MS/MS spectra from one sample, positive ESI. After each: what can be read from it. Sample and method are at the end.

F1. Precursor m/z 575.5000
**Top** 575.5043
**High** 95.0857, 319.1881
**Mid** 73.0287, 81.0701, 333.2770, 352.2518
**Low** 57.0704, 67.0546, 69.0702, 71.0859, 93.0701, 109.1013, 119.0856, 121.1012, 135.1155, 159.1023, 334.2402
Fragments with one fitting formula: 159.1023 C8H15O3+, 119.0856 C9H11+, 109.1013 C8H13+, 95.0857 C7H11+, 93.0701 C7H9+, 81.0701 C6H9+, 73.0287 C3H5O2+, 71.0859 C5H11+, 69.0702 C5H9+, 67.0546 C5H7+, 57.0704 C4H9+. No formula scored well. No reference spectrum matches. RT = 394 s

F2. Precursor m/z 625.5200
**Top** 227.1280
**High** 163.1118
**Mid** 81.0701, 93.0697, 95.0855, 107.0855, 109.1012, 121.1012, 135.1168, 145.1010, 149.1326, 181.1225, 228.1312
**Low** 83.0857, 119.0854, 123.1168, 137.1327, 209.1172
Fragments with one fitting formula: 145.1010 C11H13+, 135.1168 C10H15+, 107.0855 C8H11+, 95.0855 C7H11+, 81.0701 C6H9+. Ranked ion formulas (unconfirmed): C41H69O4+ (93% of fragment height). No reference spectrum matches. RT = 392 s

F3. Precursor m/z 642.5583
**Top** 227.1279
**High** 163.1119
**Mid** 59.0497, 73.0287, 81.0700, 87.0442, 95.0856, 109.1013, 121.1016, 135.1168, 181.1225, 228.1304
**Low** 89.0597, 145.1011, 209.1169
Fragments with one fitting formula: 135.1168 C10H15+, 95.0856 C7H11+, 87.0442 C4H7O2+, 73.0287 C3H5O2+, 59.0497 C3H7O+. Ranked ion formulas (unconfirmed): C38H77NO4P+ (96% of fragment height). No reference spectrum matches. RT = 389 s

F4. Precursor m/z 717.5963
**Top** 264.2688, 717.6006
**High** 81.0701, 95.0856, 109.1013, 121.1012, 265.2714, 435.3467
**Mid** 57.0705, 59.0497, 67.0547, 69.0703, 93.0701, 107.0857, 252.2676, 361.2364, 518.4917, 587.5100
Tentatively the lipid HexCer 34:1;O2 (C40H77NO8, [M+NH4]+). (p = 0.58). RT = 396 s.
Fragment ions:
- 717.6006 precursor
- 361.2364 C22H33O4+
- 264.2688 C18H34N+
- 252.2676 C17H34N+
- 109.1013 C8H13+
- 107.0857 C8H11+
- 95.0856 C7H11+
- 93.0701 C7H9+
- 81.0701 C6H9+
- 69.0703 C5H9+
- 67.0547 C5H7+
- 59.0497 C3H7O+
- 57.0705 C4H9+

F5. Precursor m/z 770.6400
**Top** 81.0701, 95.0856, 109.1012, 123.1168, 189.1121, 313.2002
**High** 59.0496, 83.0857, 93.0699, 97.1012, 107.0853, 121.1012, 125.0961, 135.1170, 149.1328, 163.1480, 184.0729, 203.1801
Fragments with one fitting formula: 163.1480 C12H19+, 149.1328 C11H17+, 135.1170 C10H15+, 123.1168 C9H15+, 109.1012 C8H13+, 107.0853 C8H11+, 97.1012 C7H13+, 95.0856 C7H11+, 93.0699 C7H9+, 83.0857 C6H11+, 81.0701 C6H9+, 59.0496 C3H7O+. No formula scored well. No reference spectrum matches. RT = 397 s

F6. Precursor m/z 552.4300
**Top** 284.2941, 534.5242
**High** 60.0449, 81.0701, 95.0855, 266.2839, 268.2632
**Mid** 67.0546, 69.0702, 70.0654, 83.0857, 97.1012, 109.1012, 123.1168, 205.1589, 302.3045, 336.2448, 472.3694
Fragments with one fitting formula: 123.1168 C9H15+, 109.1012 C8H13+, 97.1012 C7H13+, 95.0855 C7H11+, 83.0857 C6H11+, 81.0701 C6H9+, 70.0654 C4H8N+, 69.0702 C5H9+, 67.0546 C5H7+, 60.0449 C2H6NO+. No formula scored well. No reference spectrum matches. RT = 395 s

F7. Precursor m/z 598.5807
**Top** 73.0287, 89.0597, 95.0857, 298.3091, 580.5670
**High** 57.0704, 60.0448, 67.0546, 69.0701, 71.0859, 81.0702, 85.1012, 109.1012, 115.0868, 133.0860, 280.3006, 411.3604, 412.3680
C37H76NO4+; most likely C37H75NO4 as [M+H]+. No structure assigned. (p = 0.96). RT = 390 s.
Fragment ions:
- 580.5670 C37H74NO3+ loss of H2O
- 298.3091 C19H40NO+
- 280.3006 C19H38N+
- 109.1012 C8H13+
- 95.0857 C7H11+
- 85.1012 C6H13+
- 81.0702 C6H9+
- 73.0287 C3H5O2+
- 71.0859 C5H11+
- 69.0701 C5H9+
- 67.0546 C5H7+
- 60.0448 C2H6NO+
- 57.0704 C4H9+

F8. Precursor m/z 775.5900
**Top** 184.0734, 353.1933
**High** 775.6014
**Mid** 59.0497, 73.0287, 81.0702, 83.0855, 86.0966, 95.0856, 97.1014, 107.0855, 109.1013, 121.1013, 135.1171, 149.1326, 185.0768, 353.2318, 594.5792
Ion formula probably C42H84N2O8P+. This ion alone may not settle the call. (p = 0.72). RT = 397 s.
Fragment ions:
- 775.6014 precursor
- 594.5792 C38H76NO3+
- 353.2318 C20H33O5+
- 184.0734 C5H15NO4P+
- 149.1326 C11H17+
- 135.1171 C10H15+
- 109.1013 C8H13+
- 107.0855 C8H11+
- 97.1014 C7H13+
- 95.0856 C7H11+
- 86.0966 C5H12N+
- 83.0855 C6H11+
- 81.0702 C6H9+
- 73.0287 C3H5O2+
- 59.0497 C3H7O+

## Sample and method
Source: Homo sapiens
Mass spectrometer: Q Exactive
Preparation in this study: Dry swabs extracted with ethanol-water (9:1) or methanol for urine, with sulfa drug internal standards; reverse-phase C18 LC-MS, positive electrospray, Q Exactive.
Extract: ethanol-water (9:1)
Material: anal region
Clinical group: healthy
Method: C18 positive ESI, Q Exactive
Project: Amerindians UrbanizationGradient
